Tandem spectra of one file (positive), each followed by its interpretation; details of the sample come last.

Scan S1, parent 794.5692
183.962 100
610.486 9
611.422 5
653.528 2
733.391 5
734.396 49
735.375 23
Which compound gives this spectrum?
Tentative composition C45H81NO8P+. A better scan would help confirm this. Much of the strong signal is not assigned to this ion. Observed at 18.1 min.

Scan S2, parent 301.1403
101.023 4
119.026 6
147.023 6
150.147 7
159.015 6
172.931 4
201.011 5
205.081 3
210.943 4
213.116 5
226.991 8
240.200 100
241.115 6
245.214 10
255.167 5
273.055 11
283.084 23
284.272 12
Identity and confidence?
Ion formula C16H22NaO4+; adduct and structure open. Another ion of the same compound would help confirm this. Much of the strong signal is not assigned to this ion. Observed at 18.0 min.

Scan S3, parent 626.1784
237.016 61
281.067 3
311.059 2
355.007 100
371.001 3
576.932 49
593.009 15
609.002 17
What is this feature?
Reads as siloxane background ion. A better scan would help confirm this. Confidence 0.93. Observed at 17.8 min.

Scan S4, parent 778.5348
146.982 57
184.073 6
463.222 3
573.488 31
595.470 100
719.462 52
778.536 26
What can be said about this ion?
Tentative composition C42H78NNaO8P+. Class: Glycerophospholipids. Confidence 0.51. Observed at 17.7 min.
Fragment ions: m/z 778.536 C42H78NNaO8P+ (precursor); m/z 719.462 C39H69NaO8P+ loss of C3H9N; m/z 573.488 C37H65O4+; m/z 146.982 C2H5NaO4P+

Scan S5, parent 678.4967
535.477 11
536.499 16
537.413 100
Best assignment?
Tentative composition C36H71NO8P+. What was isolated is the M+2 isotope of that ion. Observed at 18.0 min.

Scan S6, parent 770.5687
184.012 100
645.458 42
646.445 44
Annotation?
Tentative composition C43H81NO8P+. Observed at 18.1 min.
Fragment ions: m/z 646.445 C34H65NO8P+

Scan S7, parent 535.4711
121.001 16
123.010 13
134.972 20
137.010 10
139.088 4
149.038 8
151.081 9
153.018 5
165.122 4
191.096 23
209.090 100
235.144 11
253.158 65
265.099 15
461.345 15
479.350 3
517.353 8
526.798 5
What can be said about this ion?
Ion formula C34H63O4+; adduct and structure open. A better scan would help confirm this. Much of the strong signal is not assigned to this ion. Observed at 18.0 min.

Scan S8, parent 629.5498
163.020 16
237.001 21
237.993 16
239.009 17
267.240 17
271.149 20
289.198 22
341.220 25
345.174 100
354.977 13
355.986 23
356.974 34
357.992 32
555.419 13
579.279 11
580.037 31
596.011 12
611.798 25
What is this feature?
Tentative composition C41H73O4+. A better scan would help confirm this. Much of the strong signal is not assigned to this ion. Observed at 17.8 min.

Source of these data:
Species: Homo sapiens
Mass spectrometer: LTQ Velos ETD
Clinical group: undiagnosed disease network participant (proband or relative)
Method: LC-MS/MS lipidomics positive mode
Material: blood plasma
Data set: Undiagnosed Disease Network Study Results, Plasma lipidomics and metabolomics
